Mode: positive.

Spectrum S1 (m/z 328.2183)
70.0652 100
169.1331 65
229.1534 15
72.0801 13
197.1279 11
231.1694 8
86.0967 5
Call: Small ions: 72.0801 C4H10N+, 70.0652 C4H8N+. Commonly read as 70.0652 (proline immonium), though other structures fit. Observed at 152 s.

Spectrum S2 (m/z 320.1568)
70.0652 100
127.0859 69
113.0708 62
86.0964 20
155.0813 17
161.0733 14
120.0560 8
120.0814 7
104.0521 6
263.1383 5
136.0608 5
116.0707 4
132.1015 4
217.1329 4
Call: [M+H]+ of C16H21N3O4; a weak lead is Gly-Phe-Pro, NCC(=O)NC(Cc1ccccc1)C(=O)N1CCCC1C(=O)O or something close to it. Observed at 152 s.
Ranked candidates for C16H21N3O4 [M+H]+: Gly-Phe-Pro, NCC(=O)NC(Cc1ccccc1)C(=O)N1CCCC1C(=O)O, p=34%; Gly-Pro-Phe, NCC(=O)N1CCCC1C(=O)NC(Cc1ccccc1)C(=O)O, p=15%; something else, p=51%
Fragment ions: 263.1383 C14H19N2O3+ (C2H3NO lost); 217.1329 C13H17N2O+; 155.0813 C7H11N2O2+; 136.0608 C4H10NO4+; 132.1015 C6H14NO2+; 127.0859 C6H11N2O+; 120.0814 C8H10N+; 120.0560 C6H6N3+; 116.0707 C5H10NO2+; 113.0708 C5H9N2O+; 86.0964 C5H12N+; 70.0652 C4H8N+

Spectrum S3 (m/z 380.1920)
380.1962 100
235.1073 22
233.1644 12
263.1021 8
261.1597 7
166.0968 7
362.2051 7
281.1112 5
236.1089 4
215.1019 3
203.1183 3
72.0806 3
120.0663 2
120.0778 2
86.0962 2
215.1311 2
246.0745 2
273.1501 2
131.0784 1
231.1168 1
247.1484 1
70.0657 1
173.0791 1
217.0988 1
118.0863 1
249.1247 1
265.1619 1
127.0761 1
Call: Small ions: 120.0663 C4H10NO3+, 118.0863 C5H12NO2+, 86.0962 C5H12N+, 72.0806 C4H10N+, 70.0657 C4H8N+. Observed at 156 s.

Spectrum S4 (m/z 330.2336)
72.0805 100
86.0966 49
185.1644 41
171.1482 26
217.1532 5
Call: Small ions: 86.0966 C5H12N+, 72.0805 C4H10N+. Commonly read as 86.0966 (leucine or isoleucine immonium), though other structures fit. Observed at 155 s.

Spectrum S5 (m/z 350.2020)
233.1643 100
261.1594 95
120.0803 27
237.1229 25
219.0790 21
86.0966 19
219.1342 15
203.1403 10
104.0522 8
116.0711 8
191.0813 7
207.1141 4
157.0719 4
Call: Likely metal adduct ion. Observed at 155 s.

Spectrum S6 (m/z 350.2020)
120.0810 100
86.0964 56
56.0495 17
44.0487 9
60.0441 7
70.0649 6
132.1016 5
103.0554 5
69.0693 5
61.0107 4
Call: Small ions: 120.0810 C8H10N+, 86.0964 C5H12N+, 70.0649 C4H8N+, 69.0693 C5H9+, 60.0441 C2H6NO+, 56.0495 C3H6N+, 44.0487 C2H6N+. Commonly read as 120.0810 (phenylalanine immonium), 86.0964 (leucine or isoleucine immonium), though other structures fit. Observed at 156 s.

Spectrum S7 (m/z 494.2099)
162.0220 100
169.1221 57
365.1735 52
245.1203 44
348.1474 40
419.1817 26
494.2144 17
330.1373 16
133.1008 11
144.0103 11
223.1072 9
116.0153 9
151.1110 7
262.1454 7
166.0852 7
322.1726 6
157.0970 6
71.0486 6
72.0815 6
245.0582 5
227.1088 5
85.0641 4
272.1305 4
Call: Small ions: 133.1008 C10H13+, 72.0815 C4H10N+. Observed at 156 s.

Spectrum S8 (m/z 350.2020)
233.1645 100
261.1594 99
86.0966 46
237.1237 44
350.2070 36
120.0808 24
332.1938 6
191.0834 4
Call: Tentative composition C16H29N3NaO4+. Another ion of the same compound would help confirm this. Observed at 153 s.
Fragment ions: 350.2070 C16H29N3NaO4+ (precursor); 332.1938 C16H27N3NaO3+ (H2O lost); 261.1594 C15H21N2O2+ (CH8NNaO2 lost); 233.1645 C14H21N2O+; 120.0808 C8H10N+; 86.0966 C5H12N+

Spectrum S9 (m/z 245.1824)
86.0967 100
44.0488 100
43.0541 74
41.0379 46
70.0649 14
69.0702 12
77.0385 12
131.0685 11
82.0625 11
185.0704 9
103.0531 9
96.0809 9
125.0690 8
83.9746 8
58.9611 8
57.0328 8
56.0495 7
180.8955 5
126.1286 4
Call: Small ions: 44.0488 C2H6N+, 43.0541 C3H7+, 41.0379 C3H5+. Observed at 154 s.

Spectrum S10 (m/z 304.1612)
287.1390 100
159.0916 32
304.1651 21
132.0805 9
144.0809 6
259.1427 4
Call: Small ions: 132.0805 C9H10N+. Observed at 154 s.

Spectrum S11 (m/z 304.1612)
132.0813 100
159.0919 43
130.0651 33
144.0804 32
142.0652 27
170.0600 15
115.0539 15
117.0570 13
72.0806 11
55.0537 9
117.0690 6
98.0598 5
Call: Small ions: 117.0690 C9H9+, 72.0806 C4H10N+, 55.0537 C4H7+. Observed at 154 s.

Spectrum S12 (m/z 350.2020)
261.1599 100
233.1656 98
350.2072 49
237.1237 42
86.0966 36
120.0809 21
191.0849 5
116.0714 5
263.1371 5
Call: Tentative composition C16H29N3NaO4+. Another ion of the same compound would help confirm this. Observed at 153 s.
Fragment ions: 350.2072 C16H29N3NaO4+ (precursor); 261.1599 C15H21N2O2+ (CH8NNaO2 lost); 233.1656 C14H21N2O+; 191.0849 C15H11+; 120.0809 C8H10N+; 116.0714 C5H10NO2+; 86.0966 C5H12N+

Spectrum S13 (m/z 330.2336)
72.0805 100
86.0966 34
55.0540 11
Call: Small ions: 86.0966 C5H12N+, 72.0805 C4H10N+, 55.0540 C4H7+. Commonly read as 86.0966 (leucine or isoleucine immonium), though other structures fit. Observed at 155 s.

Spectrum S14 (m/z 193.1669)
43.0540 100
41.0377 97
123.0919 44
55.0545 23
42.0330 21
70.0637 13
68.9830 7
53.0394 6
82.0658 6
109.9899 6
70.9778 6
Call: Small ions: 55.0545 C4H7+, 43.0540 C3H7+, 42.0330 C2H4N+, 41.0377 C3H5+. Observed at 152 s.

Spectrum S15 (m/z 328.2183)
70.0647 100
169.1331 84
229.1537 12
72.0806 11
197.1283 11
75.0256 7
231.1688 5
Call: Small ions: 72.0806 C4H10N+, 70.0647 C4H8N+. Commonly read as 70.0647 (proline immonium), though other structures fit. Observed at 155 s.

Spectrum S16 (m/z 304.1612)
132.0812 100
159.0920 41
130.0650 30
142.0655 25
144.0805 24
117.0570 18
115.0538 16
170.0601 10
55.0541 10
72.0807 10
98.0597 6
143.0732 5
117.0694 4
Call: Small ions: 72.0807 C4H10N+, 55.0541 C4H7+. Observed at 157 s.

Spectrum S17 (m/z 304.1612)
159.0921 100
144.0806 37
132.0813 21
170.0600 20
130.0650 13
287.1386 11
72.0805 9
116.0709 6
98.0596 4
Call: Small ions: 72.0805 C4H10N+. Ranked ion formulas (unconfirmed): C14H23N3NaO3+ 0.17. Observed at 157 s.

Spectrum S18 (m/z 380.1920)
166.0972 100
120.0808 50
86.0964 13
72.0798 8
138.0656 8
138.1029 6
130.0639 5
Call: Small ions: 138.0656 C6H8N3O+, 120.0808 C8H10N+, 86.0964 C5H12N+, 72.0798 C4H10N+. Commonly read as 120.0808 (phenylalanine immonium), though other structures fit. Ranked ion formulas (unconfirmed): C17H26N5O5+ 0.08. Observed at 156 s.

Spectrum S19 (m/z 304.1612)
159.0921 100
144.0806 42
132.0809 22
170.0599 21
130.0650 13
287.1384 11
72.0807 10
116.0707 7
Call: Small ions: 132.0809 C9H10N+, 116.0707 C5H10NO2+, 72.0807 C4H10N+. Ranked ion formulas (unconfirmed): C14H23N3NaO3+ 0.12. Observed at 154 s.

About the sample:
Sample origin: Penicillium atrosanguineum
Instrument: 6545 Q-TOF LC/MS
Preparation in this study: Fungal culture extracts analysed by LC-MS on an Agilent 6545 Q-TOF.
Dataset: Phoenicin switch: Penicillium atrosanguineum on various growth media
